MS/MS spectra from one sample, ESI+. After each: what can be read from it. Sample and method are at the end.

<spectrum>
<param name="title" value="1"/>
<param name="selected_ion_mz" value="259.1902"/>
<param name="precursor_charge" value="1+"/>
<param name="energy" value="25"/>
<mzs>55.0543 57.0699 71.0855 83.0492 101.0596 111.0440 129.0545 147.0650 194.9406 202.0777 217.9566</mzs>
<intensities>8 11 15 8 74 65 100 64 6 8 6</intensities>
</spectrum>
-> [M+H]+ of C14H26O4; probably Mono(2-ethylhexyl) adipate, CCCCC(CC)COC(=O)CCCCC(=O)O or a near isomer. Confidence 0.82. Elutes at 38.7 min.
Annotated peaks: 55.0543 C4H7+; 57.0699 C4H9+; 71.0855 C5H11+; 83.0492 C5H7O+; 101.0596 C5H9O2+; 111.0440 C6H7O2+; 129.0545 C6H9O3+; 147.0650 C6H11O4+
Structure candidates for C14H26O4 [M+H]+, most likely first: Mono(2-ethylhexyl) adipate, CCCCC(CC)COC(=O)CCCCC(=O)O, p=0.20; Diisobutyl adipate, CC(C)COC(=O)CCCCC(=O)OCC(C)C, p=0.04; other, p=0.76

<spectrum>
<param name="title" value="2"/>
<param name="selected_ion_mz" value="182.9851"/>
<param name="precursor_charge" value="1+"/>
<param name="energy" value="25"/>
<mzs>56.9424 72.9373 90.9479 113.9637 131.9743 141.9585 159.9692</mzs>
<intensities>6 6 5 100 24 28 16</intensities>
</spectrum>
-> Reads as inorganic or metal-containing ion. Confidence 0.80. Elutes at 38.7 min.

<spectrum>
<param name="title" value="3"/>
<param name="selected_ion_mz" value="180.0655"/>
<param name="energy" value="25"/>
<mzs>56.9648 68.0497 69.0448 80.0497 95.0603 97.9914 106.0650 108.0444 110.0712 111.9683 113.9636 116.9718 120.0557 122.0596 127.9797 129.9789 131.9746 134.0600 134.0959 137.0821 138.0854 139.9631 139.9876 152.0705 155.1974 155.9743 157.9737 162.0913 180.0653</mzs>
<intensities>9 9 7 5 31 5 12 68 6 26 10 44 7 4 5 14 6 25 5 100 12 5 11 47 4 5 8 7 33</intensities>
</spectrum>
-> Tentative composition C9H10NO3+. The call may need more than this one scan. Some main peaks are unassigned, so the spectrum may be mixed. Elutes at 38.8 min.

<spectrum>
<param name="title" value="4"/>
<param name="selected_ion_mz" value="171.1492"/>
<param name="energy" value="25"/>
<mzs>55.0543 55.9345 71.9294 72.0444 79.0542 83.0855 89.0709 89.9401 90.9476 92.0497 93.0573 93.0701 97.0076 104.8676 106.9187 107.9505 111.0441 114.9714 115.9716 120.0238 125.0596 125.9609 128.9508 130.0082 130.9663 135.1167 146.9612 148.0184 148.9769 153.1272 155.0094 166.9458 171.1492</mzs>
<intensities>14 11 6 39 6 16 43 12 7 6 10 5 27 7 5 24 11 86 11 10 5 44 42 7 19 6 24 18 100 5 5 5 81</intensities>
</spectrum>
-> Tentative composition C9H19N2O+. A better scan would help confirm this. Some main peaks are unassigned, so the spectrum may be mixed. The spectrum may be mixed. Elutes at 38.8 min.

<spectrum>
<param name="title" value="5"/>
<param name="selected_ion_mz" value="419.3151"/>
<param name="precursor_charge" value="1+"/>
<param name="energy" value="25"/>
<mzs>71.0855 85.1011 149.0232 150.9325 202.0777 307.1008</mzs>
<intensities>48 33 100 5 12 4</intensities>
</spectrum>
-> [M+H]+ of C26H42O4; probably Diisononyl phthalate, CC(C)CCCCCCOC(=O)c1ccccc1C(=O)OCCCCCCC(C)C or a near isomer. Confidence 0.83. Elutes at 38.8 min.
Annotated peaks: 71.0855 C5H11+; 85.1011 C6H13+; 149.0232 C8H5O3+
Structure candidates for C26H42O4 [M+H]+, most likely first: Diisononyl phthalate, CC(C)CCCCCCOC(=O)c1ccccc1C(=O)OCCCCCCC(C)C, p=0.21; Bis(3,5,5-trimethylhexyl) phthalate, CC(CCOC(=O)c1ccccc1C(=O)OCCC(C)CC(C)(C)C)CC(C)(C)C, p=0.09; bis(2,4-dimethylheptyl) benzene-1,2-dicarboxylate, CCCC(C)CC(C)COC(=O)c1ccccc1C(=O)OCC(C)CC(C)CCC, p=0.05; Dinonyl phthalate, CCCCCCCCCOC(=O)c1ccccc1C(=O)OCCCCCCCCC, p=0.04; other, p=0.61

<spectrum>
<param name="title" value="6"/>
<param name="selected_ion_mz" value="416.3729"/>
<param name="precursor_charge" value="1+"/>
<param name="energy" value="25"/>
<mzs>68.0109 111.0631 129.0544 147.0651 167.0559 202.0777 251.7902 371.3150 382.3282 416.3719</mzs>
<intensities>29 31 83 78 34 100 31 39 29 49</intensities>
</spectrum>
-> Tentative composition C24H50NO4+. Elutes at 38.9 min.

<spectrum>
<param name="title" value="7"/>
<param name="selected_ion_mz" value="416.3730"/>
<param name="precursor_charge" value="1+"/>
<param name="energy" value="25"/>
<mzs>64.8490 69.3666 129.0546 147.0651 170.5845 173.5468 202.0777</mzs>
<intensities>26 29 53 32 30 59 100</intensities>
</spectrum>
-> Tentative composition C24H50NO4+. Elutes at 38.9 min.

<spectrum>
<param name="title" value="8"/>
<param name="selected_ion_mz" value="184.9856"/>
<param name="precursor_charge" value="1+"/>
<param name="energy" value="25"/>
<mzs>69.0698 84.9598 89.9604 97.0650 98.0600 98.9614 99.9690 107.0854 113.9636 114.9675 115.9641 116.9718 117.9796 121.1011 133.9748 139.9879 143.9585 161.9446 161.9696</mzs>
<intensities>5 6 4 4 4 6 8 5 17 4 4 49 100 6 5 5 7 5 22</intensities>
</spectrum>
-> Reads as inorganic or metal-containing ion. Confidence 0.80. Elutes at 39.0 min.

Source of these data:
Sample origin: Homo sapiens
MS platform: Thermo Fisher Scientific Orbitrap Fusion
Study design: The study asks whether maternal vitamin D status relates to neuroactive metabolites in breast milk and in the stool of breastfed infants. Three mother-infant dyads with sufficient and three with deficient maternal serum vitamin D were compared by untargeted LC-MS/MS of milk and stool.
Clinical group: maternal vitamin D sufficient (25-D >45 ng/mL)
Extract: methanol
Material: breast milk
Sample metadata: chromatography: Reversed phase; Phenomenex Luna C18 (100 mm x 1 mm, 3-micron, 100 angstrom Pore); vitamin d status: High
Title: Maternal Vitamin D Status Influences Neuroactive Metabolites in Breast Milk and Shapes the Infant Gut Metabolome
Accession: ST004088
